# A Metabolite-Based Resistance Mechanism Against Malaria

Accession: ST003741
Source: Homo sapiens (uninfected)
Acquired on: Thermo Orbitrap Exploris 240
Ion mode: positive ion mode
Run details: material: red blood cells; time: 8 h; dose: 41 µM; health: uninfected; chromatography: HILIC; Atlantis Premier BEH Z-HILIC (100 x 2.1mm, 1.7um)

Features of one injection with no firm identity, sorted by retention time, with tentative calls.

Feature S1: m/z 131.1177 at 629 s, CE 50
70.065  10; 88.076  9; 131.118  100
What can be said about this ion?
C6H15N2O+; most likely C6H14N2O as [M+H]+. No structure assigned. This scan alone may not settle the call. Confidence 0.82.
Assigned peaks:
- 70.065 C4H8N+ loss of C2H7NO
- 88.076 C4H10NO+ loss of C2H5N
- 131.118 precursor
Structure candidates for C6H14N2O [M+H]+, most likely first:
- 1-Piperazineethanol, OCCN1CCNCC1 23%
- other 77%

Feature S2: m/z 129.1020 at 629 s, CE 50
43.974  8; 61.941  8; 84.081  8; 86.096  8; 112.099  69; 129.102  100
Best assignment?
C6H13N2O+; most likely C6H12N2O as [M+H]+. No structure assigned. Confidence 0.83.
Assigned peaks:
- 84.081 C5H10N+ loss of CH3NO
- 86.096 C5H12N+ loss of HNCO
- 129.102 precursor
Structure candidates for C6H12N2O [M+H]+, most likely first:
- NC1CCCCNC1=O 14%
- 4-hydroxy-1,5-dimethyl-2,3-dihydropyrazine, CC1=CN(C)CCN1O 3%
- other 83%

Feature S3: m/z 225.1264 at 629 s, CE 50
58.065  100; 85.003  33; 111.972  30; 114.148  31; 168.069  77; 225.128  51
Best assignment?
Tentative composition C8H21N2O3S+. Confidence 0.73.
Assigned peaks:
- 58.065 C3H8N+
- 168.069 C5H14NO3S+ loss of C3H7N
- 225.128 precursor

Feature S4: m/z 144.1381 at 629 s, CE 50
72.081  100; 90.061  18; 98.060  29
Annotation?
C8H18NO+; most likely C8H17NO as [M+H]+. No structure assigned. Confidence 0.85. The spectrum may be mixed.
Assigned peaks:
- 72.081 C4H10N+ loss of C4H8O

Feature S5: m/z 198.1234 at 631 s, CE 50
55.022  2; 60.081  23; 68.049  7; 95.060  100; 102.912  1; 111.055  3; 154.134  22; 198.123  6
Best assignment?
[M+H]+ of C9H15N3O2, probably Hercynine, C[N+](C)(C)C(Cc1cnc[nH]1)C(=O)[O-]. Class: Carboxylic acids and derivatives. Confidence 0.71.
Assigned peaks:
- 60.081 C3H10N+ protonated trimethylamine
- 68.049 C4H6N+
- 95.060 C5H7N2+
- 154.134 C8H16N3+ loss of CO2
- 198.123 precursor
Structure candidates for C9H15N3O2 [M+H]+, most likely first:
- Hercynine, C[N+](C)(C)C(Cc1cnc[nH]1)C(=O)[O-] 71%
- other 29%

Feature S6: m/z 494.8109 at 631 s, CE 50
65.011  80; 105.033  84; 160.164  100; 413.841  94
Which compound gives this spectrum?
Reads as inorganic or metal-containing ion. This scan alone may not settle the call. Confidence 0.78.

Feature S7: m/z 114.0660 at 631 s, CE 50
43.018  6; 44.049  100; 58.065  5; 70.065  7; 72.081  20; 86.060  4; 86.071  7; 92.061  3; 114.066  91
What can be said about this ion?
[M+H]+ of C4H7N3O, probably Creatinine, CN1CC(=O)NC1=N. Class: Carboxylic acids and derivatives. Confidence 0.87.
Assigned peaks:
- 43.018 C2H3O+ loss of C2H5N3
- 44.049 C2H6N+ loss of C2H2N2O
- 58.065 C3H8N+ loss of CN2O
- 86.071 C3H8N3+ loss of CO
- 114.066 precursor
Structure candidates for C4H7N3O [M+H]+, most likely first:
- Creatinine, CN1CC(=O)NC1=N 87%
- other 13%

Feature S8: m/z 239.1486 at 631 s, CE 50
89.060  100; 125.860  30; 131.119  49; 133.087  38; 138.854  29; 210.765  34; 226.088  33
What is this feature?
[M+H]+ of C10H22O6; best candidate, uncertain: pentaethylene glycol, OCCOCCOCCOCCOCCO.
